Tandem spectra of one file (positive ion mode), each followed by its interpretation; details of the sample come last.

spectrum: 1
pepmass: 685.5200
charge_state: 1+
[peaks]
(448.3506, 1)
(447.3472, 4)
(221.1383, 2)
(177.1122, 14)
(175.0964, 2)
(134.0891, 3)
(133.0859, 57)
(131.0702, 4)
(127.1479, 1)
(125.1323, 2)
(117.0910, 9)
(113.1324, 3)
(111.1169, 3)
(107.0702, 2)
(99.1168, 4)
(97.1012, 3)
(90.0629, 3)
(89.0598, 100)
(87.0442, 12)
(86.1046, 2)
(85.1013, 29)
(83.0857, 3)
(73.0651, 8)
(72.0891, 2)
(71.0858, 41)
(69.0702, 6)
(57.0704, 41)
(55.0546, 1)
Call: Ion formula probably C34H73N2O11+. This ion alone may not settle the call. Observed at 4.5 min.

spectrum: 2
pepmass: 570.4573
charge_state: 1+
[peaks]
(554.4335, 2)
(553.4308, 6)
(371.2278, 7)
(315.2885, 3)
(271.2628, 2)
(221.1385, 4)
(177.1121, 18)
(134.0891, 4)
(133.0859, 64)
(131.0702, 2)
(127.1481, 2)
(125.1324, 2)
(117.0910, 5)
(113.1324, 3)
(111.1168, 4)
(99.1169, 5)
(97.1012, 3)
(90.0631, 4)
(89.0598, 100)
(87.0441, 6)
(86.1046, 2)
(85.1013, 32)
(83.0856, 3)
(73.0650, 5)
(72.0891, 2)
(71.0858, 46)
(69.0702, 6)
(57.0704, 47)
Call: Main product ions: 133.0859 C6H13O3+, 89.0598 C4H9O2+, 57.0704 C4H9+. [M+NH4]+ of C29H60O9; a weak lead is CCCCCCCCCCCCCOCCOCCOCCOCCOCCOCCOCCOCCO or something close to it. Likely class: Organooxygen compounds. Observed at 4.5 min.
Chance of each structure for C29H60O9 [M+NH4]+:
CCCCCCCCCCCCCOCCOCCOCCOCCOCCOCCOCCOCCO: 0.41
CC(C)CCCCCCCCCCOCCOCCOCCOCCOCCOCCOCCOCCO: 0.10
something else: 0.49

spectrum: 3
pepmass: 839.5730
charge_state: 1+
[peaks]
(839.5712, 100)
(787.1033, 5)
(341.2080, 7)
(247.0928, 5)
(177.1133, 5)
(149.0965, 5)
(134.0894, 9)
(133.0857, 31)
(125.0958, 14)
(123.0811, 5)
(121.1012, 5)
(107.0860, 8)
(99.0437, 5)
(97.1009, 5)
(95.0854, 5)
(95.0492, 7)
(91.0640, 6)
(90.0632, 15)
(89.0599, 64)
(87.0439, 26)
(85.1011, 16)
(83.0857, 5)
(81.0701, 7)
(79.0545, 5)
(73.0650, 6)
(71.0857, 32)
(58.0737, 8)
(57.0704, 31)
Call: Ion formula probably C41H84NaO15+. This ion alone may not settle the call. Observed at 4.5 min.

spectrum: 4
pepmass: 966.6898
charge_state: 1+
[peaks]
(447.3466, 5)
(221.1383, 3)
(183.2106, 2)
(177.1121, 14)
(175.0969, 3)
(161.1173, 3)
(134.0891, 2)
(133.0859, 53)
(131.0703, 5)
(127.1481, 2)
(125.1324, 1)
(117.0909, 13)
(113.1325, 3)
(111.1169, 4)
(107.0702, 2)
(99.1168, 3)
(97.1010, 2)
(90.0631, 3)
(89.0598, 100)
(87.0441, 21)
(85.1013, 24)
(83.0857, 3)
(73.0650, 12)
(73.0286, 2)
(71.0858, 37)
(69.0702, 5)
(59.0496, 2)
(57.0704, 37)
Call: Fragment formulas: 133.0859 C6H13O3+, 89.0598 C4H9O2+, 71.0858 C5H11+. [M+NH4]+ of C47H96O18; a weak lead is CCCCCCCCCCCCCOCCOCCOCCOCCOCCOCCOCCOCCOCCOCCOCCOCCOCCOCCOCCOCCOCCO or something close to it. Observed at 4.5 min.
Chance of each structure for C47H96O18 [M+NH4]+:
CCCCCCCCCCCCCOCCOCCOCCOCCOCCOCCOCCOCCOCCOCCOCCOCCOCCOCCOCCOCCOCCO: 0.28
CC(C)CCCCCCCCCCOCCOCCOCCOCCOCCOCCOCCOCCOCCOCCOCCOCCOCCOCCOCCOCCOCCO: 0.15
something else: 0.57

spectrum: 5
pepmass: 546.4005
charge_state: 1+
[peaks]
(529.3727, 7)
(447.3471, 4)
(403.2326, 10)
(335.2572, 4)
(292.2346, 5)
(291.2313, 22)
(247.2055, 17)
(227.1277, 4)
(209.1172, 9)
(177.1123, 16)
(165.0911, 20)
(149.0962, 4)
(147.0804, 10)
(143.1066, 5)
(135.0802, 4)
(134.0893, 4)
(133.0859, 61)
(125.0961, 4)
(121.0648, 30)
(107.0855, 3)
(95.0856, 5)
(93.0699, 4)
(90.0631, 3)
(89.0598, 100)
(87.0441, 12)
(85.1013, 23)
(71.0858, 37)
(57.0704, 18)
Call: Fragment formulas: 121.0648 C8H9O+, 71.0858 C5H11+. [M+NH4]+ of C29H52O8; a weak lead is CCCCCCCCCc1ccc(OCCOCCOCCOCCOCCOCCOCCO)cc1 or something close to it. Likely class: Benzene and substituted derivatives. Observed at 4.5 min.
Chance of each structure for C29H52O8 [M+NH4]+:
CCCCCCCCCc1ccc(OCCOCCOCCOCCOCCOCCOCCO)cc1: 0.22
CCCCCCC(C)(C)c1ccc(OCCOCCOCCOCCOCCOCCOCCO)cc1: 0.18
something else: 0.60

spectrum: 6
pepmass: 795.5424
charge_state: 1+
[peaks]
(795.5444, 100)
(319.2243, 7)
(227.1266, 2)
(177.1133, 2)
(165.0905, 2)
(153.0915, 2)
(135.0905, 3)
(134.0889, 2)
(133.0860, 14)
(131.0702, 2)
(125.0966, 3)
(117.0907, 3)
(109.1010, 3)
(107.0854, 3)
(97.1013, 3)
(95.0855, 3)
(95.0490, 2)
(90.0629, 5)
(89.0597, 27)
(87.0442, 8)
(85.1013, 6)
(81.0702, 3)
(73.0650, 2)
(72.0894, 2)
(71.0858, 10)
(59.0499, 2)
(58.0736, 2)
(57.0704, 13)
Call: C39H80NaO14+; most likely C39H80O14 as [M+Na]+. No structure assigned. Likely class: Organooxygen compounds. This ion alone may not settle the call. Observed at 4.5 min.

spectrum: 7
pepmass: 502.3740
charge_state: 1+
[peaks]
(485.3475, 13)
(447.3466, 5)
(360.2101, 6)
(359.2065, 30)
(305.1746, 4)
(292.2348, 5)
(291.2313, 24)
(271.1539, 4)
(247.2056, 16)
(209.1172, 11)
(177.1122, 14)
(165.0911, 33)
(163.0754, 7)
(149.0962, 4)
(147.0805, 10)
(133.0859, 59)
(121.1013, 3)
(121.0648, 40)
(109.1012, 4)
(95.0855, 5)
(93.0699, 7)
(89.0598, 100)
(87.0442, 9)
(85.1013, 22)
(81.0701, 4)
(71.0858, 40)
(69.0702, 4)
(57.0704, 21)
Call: Assigned ions: 359.2065 C18H31O7+, 165.0911 C10H13O2+, 121.0648 C8H9O+, 71.0858 C5H11+. [M+NH4]+ of C27H48O7; a weak lead is CCCCCCCCCc1ccc(OCCOCCOCCOCCOCCOCCO)cc1 or something close to it. Likely class: Benzene and substituted derivatives. Observed at 4.5 min.
Chance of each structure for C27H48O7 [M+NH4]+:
CCCCCCC(C)(C)c1ccc(OCCOCCOCCOCCOCCOCCO)cc1: 0.21
CCCCCCCCCc1ccc(OCCOCCOCCOCCOCCOCCO)cc1: 0.14
something else: 0.65

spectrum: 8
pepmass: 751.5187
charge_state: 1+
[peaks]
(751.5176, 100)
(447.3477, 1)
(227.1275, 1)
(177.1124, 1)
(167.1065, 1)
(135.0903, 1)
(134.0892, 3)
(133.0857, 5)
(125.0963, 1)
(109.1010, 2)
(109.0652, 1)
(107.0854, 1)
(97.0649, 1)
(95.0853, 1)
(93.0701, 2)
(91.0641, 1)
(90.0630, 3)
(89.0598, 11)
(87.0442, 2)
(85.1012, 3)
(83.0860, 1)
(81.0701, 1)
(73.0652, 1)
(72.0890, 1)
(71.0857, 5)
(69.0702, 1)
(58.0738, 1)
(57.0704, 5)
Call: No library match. Formula: undetermined. Low-mass fragments fit 89.0598 C4H9O2+, 71.0857 C5H11+, 57.0704 C4H9+. Often a marker: 89.0598 (polyethylene glycol unit); isomers are possible. Observed at 4.5 min.

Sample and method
Species: Homo sapiens
Instrument: Q Exactive
Run details: method: C18 reverse phase, positive ESI, Q Exactive; time: day 5; material: oral cavity swab; extract: ethanol-water (9:1)
